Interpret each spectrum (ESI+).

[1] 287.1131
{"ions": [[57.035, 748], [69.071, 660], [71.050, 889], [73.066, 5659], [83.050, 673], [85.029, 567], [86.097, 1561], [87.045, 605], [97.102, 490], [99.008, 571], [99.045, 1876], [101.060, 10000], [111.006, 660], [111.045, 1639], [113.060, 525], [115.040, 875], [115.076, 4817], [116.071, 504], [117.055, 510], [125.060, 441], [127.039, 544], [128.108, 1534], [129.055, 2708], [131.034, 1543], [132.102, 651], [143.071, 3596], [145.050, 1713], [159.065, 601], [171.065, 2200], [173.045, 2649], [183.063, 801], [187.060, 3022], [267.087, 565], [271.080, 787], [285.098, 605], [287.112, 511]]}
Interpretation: Small ions: 132.102 C6H14NO2+, 129.055 C6H9O3+, 128.108 C7H14NO+, 127.039 C6H7O3+, 117.055 C5H9O3+, 116.071 C5H10NO2+, 115.076 C6H11O2+, 115.040 C5H7O3+, 113.060 C6H9O2+, 111.045 C6H7O2+, 101.060 C5H9O2+, 99.045 C5H7O2+, 99.008 C4H3O3+, 87.045 C4H7O2+, 86.097 C5H12N+, 85.029 C4H5O2+, 83.050 C5H7O+. Possible markers: 86.097 (leucine or isoleucine immonium). No formula scored well. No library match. Eluted at 5.3 min.

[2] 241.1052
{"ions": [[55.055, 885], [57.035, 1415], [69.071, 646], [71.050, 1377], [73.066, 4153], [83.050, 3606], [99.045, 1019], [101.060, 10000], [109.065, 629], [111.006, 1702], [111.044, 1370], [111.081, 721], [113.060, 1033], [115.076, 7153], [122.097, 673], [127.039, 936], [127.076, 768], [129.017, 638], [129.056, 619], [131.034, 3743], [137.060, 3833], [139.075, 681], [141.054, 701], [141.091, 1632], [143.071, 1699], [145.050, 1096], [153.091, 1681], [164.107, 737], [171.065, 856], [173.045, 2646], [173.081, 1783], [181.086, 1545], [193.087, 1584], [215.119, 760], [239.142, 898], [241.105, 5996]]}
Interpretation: Losses from the precursor: C2H4O2 to 181.086. Small ions: 141.091 C8H13O2+, 129.056 C6H9O3+, 127.076 C7H11O2+, 122.097 C8H12N+, 115.076 C6H11O2+, 113.060 C6H9O2+, 111.081 C7H11O+, 101.060 C5H9O2+, 99.045 C5H7O2+, 83.050 C5H7O+. No formula scored well. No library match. Eluted at 5.3 min.

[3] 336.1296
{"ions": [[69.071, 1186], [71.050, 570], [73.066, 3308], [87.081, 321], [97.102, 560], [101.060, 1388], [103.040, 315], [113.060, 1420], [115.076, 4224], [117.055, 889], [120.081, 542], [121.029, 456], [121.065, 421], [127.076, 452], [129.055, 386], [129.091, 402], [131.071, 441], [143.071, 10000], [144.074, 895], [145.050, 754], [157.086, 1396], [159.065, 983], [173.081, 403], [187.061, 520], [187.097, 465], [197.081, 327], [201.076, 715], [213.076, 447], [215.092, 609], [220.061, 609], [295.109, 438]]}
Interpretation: Small ions: 120.081 C8H10N+, 117.055 C5H9O3+, 115.076 C6H11O2+, 113.060 C6H9O2+, 101.060 C5H9O2+, 97.102 C7H13+. No formula scored well. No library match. Eluted at 5.3 min.

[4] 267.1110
{"ions": [[55.055, 197], [69.071, 224], [73.066, 1473, "C4H9O+ (loss of C10H7N2NaO)"], [86.097, 546, "C5H12N+ (loss of C9H4NNaO2)"], [101.061, 464, "C5H9O2+ (loss of C9H7N2Na)"], [109.029, 246], [115.076, 602, "C6H11O2+ (loss of C8H5N2Na)"], [121.029, 922, "C7H5O2+ (loss of C7H11N2Na)"], [121.065, 874, "C8H9O+ (loss of C6H7N2NaO)"], [122.032, 214], [135.081, 290, "C9H11O+ (loss of C5H5N2NaO)"], [136.062, 441], [139.076, 978, "C8H11O2+ (loss of C6H5N2Na)"], [143.071, 6562], [144.074, 750], [145.050, 649], [157.086, 214], [179.071, 212], [181.086, 905, "C11H12NNa+•"], [181.134, 309], [227.139, 322], [267.110, 10000, "precursor"]]}
Interpretation: Ion C14H16N2NaO2+, likely [M+Na]+ of C14H16N2O2; structure open. This ion alone may not settle the call. Confidence 0.72. Eluted at 5.3 min.

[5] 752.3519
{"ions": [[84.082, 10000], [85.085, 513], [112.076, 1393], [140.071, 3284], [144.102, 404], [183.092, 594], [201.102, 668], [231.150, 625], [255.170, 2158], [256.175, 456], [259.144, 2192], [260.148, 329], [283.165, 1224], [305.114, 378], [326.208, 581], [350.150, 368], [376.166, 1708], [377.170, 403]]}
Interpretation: Small ions: 140.071 C7H10NO2+, 112.076 C6H10NO+, 84.082 C5H10N+. Possible markers: 84.082 (lysine or pipecolate immonium). No formula scored well. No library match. Eluted at 5.3 min.

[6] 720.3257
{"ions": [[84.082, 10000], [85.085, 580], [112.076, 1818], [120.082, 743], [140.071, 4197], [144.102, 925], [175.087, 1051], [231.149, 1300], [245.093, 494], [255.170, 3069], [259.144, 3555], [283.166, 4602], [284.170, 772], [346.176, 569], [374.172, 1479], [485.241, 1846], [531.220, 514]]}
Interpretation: Small ions: 140.071 C7H10NO2+, 120.082 C8H10N+, 112.076 C6H10NO+, 84.082 C5H10N+. Possible markers: 84.082 (lysine or pipecolate immonium). No formula scored well. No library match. Eluted at 5.3 min.

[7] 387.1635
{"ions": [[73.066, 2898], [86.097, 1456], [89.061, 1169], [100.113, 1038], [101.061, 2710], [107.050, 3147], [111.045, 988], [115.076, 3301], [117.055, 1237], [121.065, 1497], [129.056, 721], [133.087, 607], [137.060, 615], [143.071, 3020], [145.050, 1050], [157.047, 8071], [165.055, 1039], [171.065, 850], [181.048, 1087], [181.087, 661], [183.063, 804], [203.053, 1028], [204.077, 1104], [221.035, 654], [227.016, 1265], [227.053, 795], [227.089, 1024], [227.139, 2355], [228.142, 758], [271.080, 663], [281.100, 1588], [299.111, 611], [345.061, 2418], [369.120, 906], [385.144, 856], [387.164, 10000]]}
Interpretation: Small ions: 145.050 C6H9O4+, 133.087 C6H13O3+, 129.056 C6H9O3+, 121.065 C8H9O+, 117.055 C5H9O3+, 115.076 C6H11O2+, 111.045 C6H7O2+, 107.050 C7H7O+, 101.061 C5H9O2+, 100.113 C6H14N+, 89.061 C4H9O2+, 86.097 C5H12N+. Possible markers: 86.097 (leucine or isoleucine immonium). No formula scored well. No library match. Eluted at 5.3 min.

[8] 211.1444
{"ions": [[55.055, 517, "C4H7+ (loss of C7H12N2O2)"], [67.055, 164, "C5H7+ (loss of C6H12N2O2)"], [69.034, 148, "C4H5O+ (loss of C7H14N2O)"], [69.071, 505, "C5H9+ (loss of C6H10N2O2)"], [70.066, 1525, "C4H8N+ (loss of C7H11NO2)"], [73.066, 296, "C4H9O+ (loss of C7H10N2O)"], [79.055, 135], [81.071, 240, "C6H9+ (loss of C5H10N2O2)"], [83.050, 246, "C5H7O+ (loss of C6H12N2O)"], [83.086, 171, "C6H11+ (loss of C5H8N2O2)"], [86.097, 3677, "C5H12N+ (loss of C6H7NO2)"], [87.100, 223], [88.076, 250, "C4H10NO+ (loss of C7H9NO)"], [95.086, 129], [97.029, 223, "C5H5O2+ (loss of C6H14N2)"], [97.102, 892, "C7H13+ (loss of C4H6N2O2)"], [98.061, 743, "C5H8NO+ (loss of C6H11NO)"], [101.060, 200, "C5H9O2+ (loss of C6H10N2)"], [107.086, 206, "C8H11+ (loss of C3H8N2O2)"], [109.065, 260, "C7H9O+ (loss of C4H10N2O)"], [111.044, 158, "C6H7O2+ (loss of C5H12N2)"], [113.024, 397], [113.060, 163, "C6H9O2+ (loss of C5H10N2)"], [114.092, 128], [125.097, 321, "C8H13O+ (loss of C3H6N2O)"], [127.076, 155, "C7H11O2+ (loss of C4H8N2)"], [133.065, 142], [135.081, 358, "C9H11O+ (loss of C2H8N2O)"], [138.128, 127], [149.133, 155], [151.075, 207, "C9H11O2+ (loss of C2H8N2)"], [166.122, 145], [167.070, 133], [171.113, 138], [183.150, 781, "C10H19N2O+ (loss of CO)"], [211.144, 10000, "precursor"]]}
Interpretation: [M+H]+ of C11H18N2O2; probably Cyclo(proline-leucine), CC(C)CC1NC(=O)C2CCCN2C1=O or a near isomer. Confidence 0.80. Eluted at 5.4 min.
Structure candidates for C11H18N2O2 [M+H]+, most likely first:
- Cyclo(proline-leucine), CC(C)CC1NC(=O)C2CCCN2C1=O, p=44%
- something else, p=56%

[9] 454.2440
{"ions": [[58.066, 656], [70.066, 1985], [73.066, 2637, "C4H9O+"], [84.082, 732], [86.097, 1350], [95.086, 1677, "C7H11+"], [101.060, 3032, "C5H9O2+"], [107.050, 2372, "C7H7O+"], [109.102, 2255, "C8H13+"], [115.076, 4939, "C6H11O2+"], [117.055, 2815, "C5H9O3+"], [120.081, 771], [121.029, 748, "C7H5O2+"], [121.065, 637, "C8H9O+"], [123.117, 838, "C9H15+"], [135.117, 828, "C10H15+"], [143.071, 6309], [145.050, 2194, "C6H9O4+"], [149.133, 1687, "C11H17+"], [153.055, 1118, "C8H9O3+"], [159.065, 956, "C7H11O4+"], [187.061, 1975, "C8H11O5+"], [205.196, 2666, "C15H25+"], [231.015, 2468, "C8H7O8+"], [309.185, 853, "C21H25O2+ (loss of C2H11NO6)"], [327.196, 2778, "C21H27O3+ (loss of C2H9NO5)"], [328.198, 714], [329.210, 826], [345.206, 6577, "C21H29O4+ (loss of C2H7NO4)"], [346.210, 1420], [355.191, 1755, "C22H27O4+ (loss of CH9NO4)"], [373.201, 10000, "C22H29O5+ (loss of CH7NO3)"], [374.205, 2568], [391.211, 5532], [392.215, 1396], [419.209, 1383, "C23H31O7+ (loss of H2O + NH3)"]]}
Interpretation: Best ion formula, uncertain: C23H36NO8+. This spectrum alone may not be enough to confirm it. Confidence 0.58. Eluted at 5.4 min.

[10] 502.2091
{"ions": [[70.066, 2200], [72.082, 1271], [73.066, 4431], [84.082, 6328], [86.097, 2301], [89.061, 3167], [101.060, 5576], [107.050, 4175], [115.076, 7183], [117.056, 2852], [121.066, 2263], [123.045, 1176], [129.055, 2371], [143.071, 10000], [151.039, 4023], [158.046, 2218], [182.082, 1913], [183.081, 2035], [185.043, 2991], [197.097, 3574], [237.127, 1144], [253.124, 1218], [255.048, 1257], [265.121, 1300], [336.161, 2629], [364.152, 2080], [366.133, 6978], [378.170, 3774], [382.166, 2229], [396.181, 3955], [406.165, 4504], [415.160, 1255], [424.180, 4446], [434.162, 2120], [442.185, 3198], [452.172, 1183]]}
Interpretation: Likely metal adduct ion. Confidence 0.54. Eluted at 5.4 min.

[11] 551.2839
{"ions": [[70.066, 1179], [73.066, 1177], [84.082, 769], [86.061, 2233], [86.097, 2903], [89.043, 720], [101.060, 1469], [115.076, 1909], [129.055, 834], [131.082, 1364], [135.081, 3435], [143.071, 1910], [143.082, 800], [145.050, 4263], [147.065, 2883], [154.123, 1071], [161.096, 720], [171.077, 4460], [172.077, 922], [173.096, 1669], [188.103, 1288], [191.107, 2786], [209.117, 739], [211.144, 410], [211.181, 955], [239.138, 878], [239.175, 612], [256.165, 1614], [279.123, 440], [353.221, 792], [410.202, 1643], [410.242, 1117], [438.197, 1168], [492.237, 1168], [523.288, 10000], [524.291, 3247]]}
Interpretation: Small ions: 171.077 C7H11N2O3+, 135.081 C9H11O+, 131.082 C5H11N2O2+, 129.055 C6H9O3+, 115.076 C6H11O2+, 101.060 C5H9O2+, 86.097 C5H12N+, 86.061 C4H8NO+, 84.082 C5H10N+, 73.066 C4H9O+, 70.066 C4H8N+. Possible markers: 86.097 (leucine or isoleucine immonium). No formula scored well. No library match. Eluted at 5.4 min.

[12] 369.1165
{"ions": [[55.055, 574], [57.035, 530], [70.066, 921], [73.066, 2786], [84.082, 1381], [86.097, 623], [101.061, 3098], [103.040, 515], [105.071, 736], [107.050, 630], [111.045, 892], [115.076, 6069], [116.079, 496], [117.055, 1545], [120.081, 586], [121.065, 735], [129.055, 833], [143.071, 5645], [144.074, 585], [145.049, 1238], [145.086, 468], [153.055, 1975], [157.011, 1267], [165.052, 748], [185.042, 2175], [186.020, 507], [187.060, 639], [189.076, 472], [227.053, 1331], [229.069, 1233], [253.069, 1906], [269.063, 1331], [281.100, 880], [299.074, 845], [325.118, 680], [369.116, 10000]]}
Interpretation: Small ions: 145.086 C7H13O3+, 129.055 C6H9O3+, 121.065 C8H9O+, 120.081 C8H10N+, 117.055 C5H9O3+, 115.076 C6H11O2+, 111.045 C6H7O2+, 107.050 C7H7O+, 105.071 C8H9+, 103.040 C4H7O3+, 101.061 C5H9O2+, 86.097 C5H12N+, 84.082 C5H10N+. Possible markers: 84.082 (lysine or pipecolate immonium). No formula scored well. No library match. Eluted at 5.4 min.

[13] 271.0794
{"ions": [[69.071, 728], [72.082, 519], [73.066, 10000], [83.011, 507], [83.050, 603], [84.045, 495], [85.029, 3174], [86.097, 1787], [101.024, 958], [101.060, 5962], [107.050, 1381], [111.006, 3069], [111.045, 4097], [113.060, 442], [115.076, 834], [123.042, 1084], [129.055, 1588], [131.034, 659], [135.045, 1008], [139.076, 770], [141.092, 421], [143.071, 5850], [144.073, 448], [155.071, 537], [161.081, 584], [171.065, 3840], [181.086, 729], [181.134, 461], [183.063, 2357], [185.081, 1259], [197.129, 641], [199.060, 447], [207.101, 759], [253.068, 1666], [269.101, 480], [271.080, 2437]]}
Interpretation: Losses from the precursor: C3H2O3 to 185.081. Small ions: 155.071 C8H11O3+, 129.055 C6H9O3+, 115.076 C6H11O2+, 111.045 C6H7O2+, 107.050 C7H7O+, 101.060 C5H9O2+, 101.024 C4H5O3+, 85.029 C4H5O2+, 83.050 C5H7O+. No formula scored well. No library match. Eluted at 5.4 min.

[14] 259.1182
{"ions": [[57.035, 605, "C3H5O+"], [73.066, 1289, "C4H9O+ (loss of C8H10O5)"], [101.060, 1936, "C5H9O2+ (loss of C7H10O4)"], [115.076, 10000, "C6H11O2+ (loss of C6H8O4)"], [116.079, 708], [117.055, 387], [120.081, 825], [145.050, 5850, "C6H9O4+ (loss of C6H10O2)"], [146.053, 426], [159.065, 2314, "C7H11O4+ (loss of C5H8O2)"]]}
Interpretation: Best ion formula, uncertain: C12H19O6+. This ion alone may not settle the call. Confidence 0.56. Eluted at 5.4 min.

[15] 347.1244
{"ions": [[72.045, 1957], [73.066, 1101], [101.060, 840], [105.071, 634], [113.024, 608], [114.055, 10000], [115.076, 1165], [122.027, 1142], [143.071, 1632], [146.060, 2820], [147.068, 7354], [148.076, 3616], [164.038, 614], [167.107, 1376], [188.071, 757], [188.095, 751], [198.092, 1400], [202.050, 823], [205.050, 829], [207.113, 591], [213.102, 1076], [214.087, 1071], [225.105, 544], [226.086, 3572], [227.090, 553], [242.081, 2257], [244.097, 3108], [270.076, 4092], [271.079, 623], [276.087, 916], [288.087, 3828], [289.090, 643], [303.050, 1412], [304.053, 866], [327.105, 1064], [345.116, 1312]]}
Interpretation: Small ions: 115.076 C6H11O2+, 114.055 C5H8NO2+, 113.024 C5H5O3+, 105.071 C8H9+, 101.060 C5H9O2+, 73.066 C4H9O+. Tentative formulas, best first: C17H19N2O6+ (score 0.21, explains 85%). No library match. Eluted at 5.4 min.

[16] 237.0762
{"ions": [[73.066, 920, "C4H9O+ (loss of C8H4O4)"], [88.022, 400], [101.060, 817, "C5H9O2+ (loss of C7H4O3)"], [105.038, 854], [105.071, 363], [107.050, 1263, "C7H7O+ (loss of C5H6O4)"], [121.029, 365], [123.048, 334], [134.027, 1613], [162.055, 335], [163.039, 1539, "C9H7O3+ (loss of C3H6O2)"], [163.075, 1309, "C10H11O2+ (loss of C2H2O3)"], [176.038, 462], [177.019, 4333, "C9H5O4+ (loss of C3H8O)"], [178.022, 470], [191.034, 4724, "C10H7O4+ (loss of C2H6O)"], [191.070, 1500, "C11H11O3+ (loss of CH2O2)"], [192.038, 522], [193.050, 535, "C10H9O4+ (loss of C2H4O)"], [219.065, 10000, "C12H11O4+ (loss of H2O)"], [220.069, 1383], [237.076, 582, "precursor"]]}
Interpretation: [M+H]+ of C12H12O5; best candidate, uncertain: Orthosporin, CC(O)Cc1cc2cc(O)cc(O)c2c(=O)o1. Likely class: Isocoumarins and derivatives. Confidence 0.64. Eluted at 5.4 min.
Structure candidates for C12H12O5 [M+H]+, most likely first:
- Orthosporin, CC(O)Cc1cc2cc(O)cc(O)c2c(=O)o1, p=64%
- something else, p=36%

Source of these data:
Species: Fusarium fujikuroi
Mass spectrometer: Q Exactive
Medium: high-nitrogen ICI medium (60 mM NH4NO3)
Material: culture extract
Treatment: conditioned medium of R. solanacearum GMI1000 (ralsolamycin producer)
Project: Fusarium
